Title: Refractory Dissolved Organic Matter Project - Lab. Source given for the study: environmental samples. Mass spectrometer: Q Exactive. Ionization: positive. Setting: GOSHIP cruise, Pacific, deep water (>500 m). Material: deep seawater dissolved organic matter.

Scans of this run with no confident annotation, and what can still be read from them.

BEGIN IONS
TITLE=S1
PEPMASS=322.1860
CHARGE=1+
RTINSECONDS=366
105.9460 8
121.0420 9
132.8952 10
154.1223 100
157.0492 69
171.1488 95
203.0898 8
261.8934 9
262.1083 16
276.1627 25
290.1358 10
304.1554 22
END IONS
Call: By mass alone: 171.1488 C9H19N2O+, 154.1223 C9H16NO+. No confident formula. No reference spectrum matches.

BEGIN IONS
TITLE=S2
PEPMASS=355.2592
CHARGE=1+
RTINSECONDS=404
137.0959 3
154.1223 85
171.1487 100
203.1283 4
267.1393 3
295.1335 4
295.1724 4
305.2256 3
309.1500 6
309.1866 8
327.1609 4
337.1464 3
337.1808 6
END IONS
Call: By mass alone: 171.1487 C9H19N2O+, 154.1223 C9H16NO+. Ranked ion formulas (unconfirmed): C19H35N2O4+ (score 0.41, explains 43%). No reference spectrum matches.

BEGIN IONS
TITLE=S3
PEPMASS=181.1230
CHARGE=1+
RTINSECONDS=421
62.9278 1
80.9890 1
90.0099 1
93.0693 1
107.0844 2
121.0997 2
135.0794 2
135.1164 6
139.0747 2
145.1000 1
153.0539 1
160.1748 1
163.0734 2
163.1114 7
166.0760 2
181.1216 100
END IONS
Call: Ion C11H17O2+, likely [M+H]+ of C11H16O2; structure open. Estimated probability 0.72.
Peak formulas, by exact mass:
  m/z 181.1216 C11H17O2+ (precursor)
  m/z 163.1114 C11H15O+ loss of H2O
  m/z 145.1000 C11H13+ loss of 2 H2O
  m/z 139.0747 C8H11O2+ loss of C3H6
  m/z 135.1164 C10H15+ loss of CH2O2
  m/z 135.0794 C9H11O+ loss of C2H6O
  m/z 121.0997 C9H13+ loss of C2H4O2
  m/z 107.0844 C8H11+ loss of C3H6O2
  m/z 93.0693 C7H9+ loss of C4H8O2
Possible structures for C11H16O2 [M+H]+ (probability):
  Dihydroactinidiolide, CC1(C)CCCC2(C)OC(=O)C=C12, p=14%
  not listed, p=86%
